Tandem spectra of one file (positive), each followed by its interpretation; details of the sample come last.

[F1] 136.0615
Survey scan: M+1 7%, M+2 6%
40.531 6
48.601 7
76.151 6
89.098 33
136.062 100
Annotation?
The ion is C5H6N5+. A better scan would help confirm this. RT = 13.5 min Collision energy 50.

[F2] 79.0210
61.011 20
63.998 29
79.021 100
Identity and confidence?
[M+H]+ of C2H6OS, probably Dimethyl sulfoxide, C[S+](C)[O-]. RT = 13.5 min Collision energy 50.
Structure candidates for C2H6OS [M+H]+, most likely first: 0.90 Dimethyl sulfoxide, C[S+](C)[O-]; 0.10 not listed
Peak formulas, by exact mass: 79.021 = C2H7OS+ (precursor); 61.011 = C2H5S+ loss of H2O

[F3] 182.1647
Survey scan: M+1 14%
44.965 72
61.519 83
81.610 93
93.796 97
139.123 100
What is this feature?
Tentative composition C10H20N3+. A better scan would help confirm this. Some main peaks are unassigned, so the spectrum may be mixed. RT = 13.5 min Collision energy 50.

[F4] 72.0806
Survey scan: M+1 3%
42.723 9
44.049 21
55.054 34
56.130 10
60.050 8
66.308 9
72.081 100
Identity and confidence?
Likely formula C4H9N ([M+H]+, ion C4H10N+). RT = 13.5 min Collision energy 50.
Structure candidates for C4H9N [M+H]+, most likely first: 0.18 Pyrrolidine, C1CCNC1; 0.82 not listed
Peak formulas, by exact mass: 72.081 = C4H10N+ (precursor); 55.054 = C4H7+ loss of NH3; 44.049 = C2H6N+ loss of C2H4

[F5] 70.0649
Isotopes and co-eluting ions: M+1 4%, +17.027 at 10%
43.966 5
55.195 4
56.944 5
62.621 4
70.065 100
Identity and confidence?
The ion is C4H8N+. A better scan would help confirm this. RT = 13.5 min Collision energy 50.

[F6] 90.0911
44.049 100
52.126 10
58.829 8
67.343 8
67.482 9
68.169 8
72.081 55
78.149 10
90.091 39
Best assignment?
Likely formula C4H11NO ([M+H]+, ion C4H12NO+). Likely class: Organonitrogen compounds. The spectrum may be mixed. RT = 13.5 min Collision energy 50.
Structure candidates for C4H11NO [M+H]+, most likely first: 0.27 2-(ethylamino)ethanol, CCNCCO; 0.25 Dimethylethanolamine, CN(C)CCO; 0.05 3-(methylamino)propan-1-ol, CNCCCO; 0.43 not listed
Peak formulas, by exact mass: 90.091 = C4H12NO+ (precursor); 72.081 = C4H10N+ loss of H2O; 44.049 = C2H6N+ loss of C2H6O

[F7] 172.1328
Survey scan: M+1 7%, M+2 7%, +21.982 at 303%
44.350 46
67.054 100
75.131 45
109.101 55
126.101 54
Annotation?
The ion is C9H18NO2+. Likely class: Carboxylic acids and derivatives. RT = 13.5 min Collision energy 50.
Peak formulas, by exact mass: 109.101 = C8H13+ loss of CH5NO2; 67.054 = C5H7+

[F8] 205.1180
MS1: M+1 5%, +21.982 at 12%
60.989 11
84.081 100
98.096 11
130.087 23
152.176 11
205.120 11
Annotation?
Likely formula C8H16N2O4 ([M+H]+, ion C8H17N2O4+). Likely class: Carboxylic acids and derivatives. RT = 13.5 min Collision energy 50.
Structure candidates for C8H16N2O4 [M+H]+, most likely first: 0.48 CML - carboxymethyl lysine, NC(CCCCNCC(=O)O)C(=O)O; 0.52 not listed
Peak formulas, by exact mass: 205.120 = C8H17N2O4+ (precursor); 130.087 = C6H12NO2+ loss of C2H5NO2; 98.096 = C6H12N+; 84.081 = C5H10N+

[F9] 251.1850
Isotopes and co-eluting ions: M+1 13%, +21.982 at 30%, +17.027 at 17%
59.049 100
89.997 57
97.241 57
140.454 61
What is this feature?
The ion is C12H27O5+. A better scan would help confirm this. Some main peaks are unassigned, so the spectrum may be mixed. RT = 13.5 min Collision energy 50.

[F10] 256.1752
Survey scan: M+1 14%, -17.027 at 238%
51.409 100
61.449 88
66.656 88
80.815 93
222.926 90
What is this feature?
The ion is C10H26NO6+. This ion alone may not settle the call. Some main peaks are unassigned, so the spectrum may be mixed. RT = 13.5 min Collision energy 50.

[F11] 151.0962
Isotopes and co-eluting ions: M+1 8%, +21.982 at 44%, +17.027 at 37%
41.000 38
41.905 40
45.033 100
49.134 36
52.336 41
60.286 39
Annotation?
Likely formula C6H14O4 ([M+H]+, ion C6H15O4+). Some main peaks are unassigned, so the spectrum may be mixed. RT = 13.5 min Collision energy 50.

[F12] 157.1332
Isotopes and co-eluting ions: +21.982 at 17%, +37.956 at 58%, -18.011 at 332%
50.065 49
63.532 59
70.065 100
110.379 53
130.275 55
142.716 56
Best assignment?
The ion is C8H17N2O+. A better scan would help confirm this. Some main peaks are unassigned, so the spectrum may be mixed. RT = 13.5 min Collision energy 50.

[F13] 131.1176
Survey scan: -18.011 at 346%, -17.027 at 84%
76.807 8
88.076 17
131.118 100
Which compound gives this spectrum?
Likely formula C6H14N2O ([M+H]+, ion C6H15N2O+). A better scan would help confirm this. RT = 13.5 min Collision energy 50.
Peak formulas, by exact mass: 131.118 = C6H15N2O+ (precursor); 88.076 = C4H10NO+ loss of C2H5N

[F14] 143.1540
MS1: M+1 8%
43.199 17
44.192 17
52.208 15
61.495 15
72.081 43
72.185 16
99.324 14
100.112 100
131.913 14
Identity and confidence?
Likely formula C8H18N2 ([M+H]+, ion C8H19N2+). RT = 13.5 min Collision energy 50.
Peak formulas, by exact mass: 100.112 = C6H14N+ loss of C2H5N; 72.081 = C4H10N+ loss of C4H9N

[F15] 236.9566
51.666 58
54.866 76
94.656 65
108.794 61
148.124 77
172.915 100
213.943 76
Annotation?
Likely inorganic or metal-containing ion. A better scan would help confirm this. RT = 13.5 min Collision energy 50.

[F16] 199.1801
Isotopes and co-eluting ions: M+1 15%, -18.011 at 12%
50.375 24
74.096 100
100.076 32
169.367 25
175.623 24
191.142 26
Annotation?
Likely formula C11H22N2O ([M+H]+, ion C11H23N2O+). Likely class: Organic carbonic acids and derivatives. RT = 13.6 min Collision energy 50.
Structure candidates for C11H22N2O [M+H]+, most likely first: 0.37 3-cyclohexyl-1,1-diethylurea, CCN(CC)C(=O)NC1CCCCC1; 0.63 not listed
Peak formulas, by exact mass: 100.076 = C5H10NO+ loss of C6H13N; 74.096 = C4H12N+

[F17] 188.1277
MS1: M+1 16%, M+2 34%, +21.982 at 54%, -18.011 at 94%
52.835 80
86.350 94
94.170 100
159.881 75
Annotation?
The ion is C9H18NO3+. A better scan would help confirm this. Some main peaks are unassigned, so the spectrum may be mixed. RT = 13.6 min Collision energy 50.

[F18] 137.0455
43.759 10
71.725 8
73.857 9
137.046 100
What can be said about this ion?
The ion is C5H5N4O+. A better scan would help confirm this. RT = 13.6 min Collision energy 50.

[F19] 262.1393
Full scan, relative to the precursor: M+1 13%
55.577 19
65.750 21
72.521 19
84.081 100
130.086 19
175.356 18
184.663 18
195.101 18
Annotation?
Tentative composition C10H20N3O5+. Likely class: Carboxylic acids and derivatives. RT = 13.6 min Collision energy 50.
Structure candidates for C10H19N3O5 [M+H]+, most likely first: 0.15 Alpha-Aspartyl-lysine, NCCCCC(NC(=O)C(N)CC(=O)O)C(=O)O; 0.04 H-Lys-Asp-OH, NCCCCC(N)C(=O)NC(CC(=O)O)C(=O)O; 0.03 Aspartylysine, NCCCCC(NC(=O)CC(N)C(=O)O)C(=O)O; 0.78 not listed
Peak formulas, by exact mass: 195.101 = C9H13N3O2+•; 130.086 = C6H12NO2+; 84.081 = C5H10N+

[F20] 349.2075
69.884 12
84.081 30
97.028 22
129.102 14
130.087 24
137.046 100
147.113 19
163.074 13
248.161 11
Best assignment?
Likely formula C14H28N4O6 ([M+H]+, ion C14H29N4O6+). The spectrum may be mixed. RT = 13.6 min Collision energy 50.
Structure candidates for C14H28N4O6 [M+H]+, most likely first: 0.43 Thr-Thr-Lys, CC(O)C(N)C(=O)NC(C(=O)NC(CCCCN)C(=O)O)C(C)O; 0.57 not listed
Peak formulas, by exact mass: 248.161 = C10H22N3O4+; 147.113 = C6H15N2O2+; 137.046 = C5H5N4O+; 130.087 = C6H12NO2+; 129.102 = C6H13N2O+; 97.028 = C5H5O2+; 84.081 = C5H10N+

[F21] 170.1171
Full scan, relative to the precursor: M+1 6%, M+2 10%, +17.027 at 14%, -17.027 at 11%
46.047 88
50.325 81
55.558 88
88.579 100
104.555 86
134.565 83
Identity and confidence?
The ion is C9H16NO2+. A better scan would help confirm this. Some main peaks are unassigned, so the spectrum may be mixed. RT = 13.6 min Collision energy 50.

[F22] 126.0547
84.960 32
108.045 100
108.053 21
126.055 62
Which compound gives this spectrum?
Likely formula C6H7NO2 ([M+H]+, ion C6H8NO2+). The spectrum may be mixed. RT = 13.6 min Collision energy 50.
Peak formulas, by exact mass: 126.055 = C6H8NO2+ (precursor); 108.045 = C6H6NO+ loss of H2O

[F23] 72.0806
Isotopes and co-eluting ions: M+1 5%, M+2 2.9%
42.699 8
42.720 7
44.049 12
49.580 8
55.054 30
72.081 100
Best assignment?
Likely formula C4H9N ([M+H]+, ion C4H10N+). RT = 13.6 min Collision energy 50.
Structure candidates, most likely first: 0.22 Pyrrolidine, C1CCNC1 as [M+H]+; 0.03 1-aminobutan-2-ol, CCC(O)CN as [M+H-H2O]+; 0.75 not listed
Peak formulas, by exact mass: 72.081 = C4H10N+ (precursor); 55.054 = C4H7+ loss of NH3; 44.049 = C2H6N+ loss of C2H4

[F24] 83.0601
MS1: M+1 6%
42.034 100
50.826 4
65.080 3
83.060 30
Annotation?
The ion is C4H7N2+. A better scan would help confirm this. RT = 13.6 min Collision energy 50.
Peak formulas, by exact mass: 83.060 = C4H7N2+ (precursor); 42.034 = C2H4N+ loss of C2H3N

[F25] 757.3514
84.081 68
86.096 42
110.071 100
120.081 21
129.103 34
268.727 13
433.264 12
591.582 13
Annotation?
Fragments with one fitting formula: 120.081 C8H10N+, 110.071 C5H8N3+, 86.096 C5H12N+, 84.081 C5H10N+. The spectrum may be mixed. RT = 13.6 min Collision energy 50.

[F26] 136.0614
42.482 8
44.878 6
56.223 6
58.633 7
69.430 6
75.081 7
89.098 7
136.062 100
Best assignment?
The ion is C5H6N5+. A better scan would help confirm this. RT = 13.6 min Collision energy 50.

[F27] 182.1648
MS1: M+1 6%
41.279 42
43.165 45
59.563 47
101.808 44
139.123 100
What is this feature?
The ion is C10H20N3+. A better scan would help confirm this. Some main peaks are unassigned, so the spectrum may be mixed. RT = 13.6 min Collision energy 50.

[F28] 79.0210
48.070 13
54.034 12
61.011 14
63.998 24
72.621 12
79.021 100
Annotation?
Tentatively Dimethyl sulfoxide, C[S+](C)[O-] or a related isomer (C2H6OS, [M+H]+). RT = 13.6 min Collision energy 50.
Structure candidates for C2H6OS [M+H]+, most likely first: 0.43 Dimethyl sulfoxide, C[S+](C)[O-]; 0.09 2-Mercaptoethanol, OCCS; 0.48 not listed
Peak formulas, by exact mass: 79.021 = C2H7OS+ (precursor); 61.011 = C2H5S+ loss of H2O

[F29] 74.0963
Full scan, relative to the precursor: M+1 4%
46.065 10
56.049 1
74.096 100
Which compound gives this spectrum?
The ion is C4H12N+. Likely class: Organonitrogen compounds. Possibly formed in the source. RT = 13.6 min Collision energy 50.
Peak formulas, by exact mass: 74.096 = C4H12N+ (precursor); 46.065 = C2H8N+ loss of C2H4

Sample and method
Species: Homo sapiens (uninfected)
Acquired on: Thermo Orbitrap Exploris 240
Health: uninfected
Treatment: vehicle (DMSO)
Time: 12 h
Material: red blood cells
This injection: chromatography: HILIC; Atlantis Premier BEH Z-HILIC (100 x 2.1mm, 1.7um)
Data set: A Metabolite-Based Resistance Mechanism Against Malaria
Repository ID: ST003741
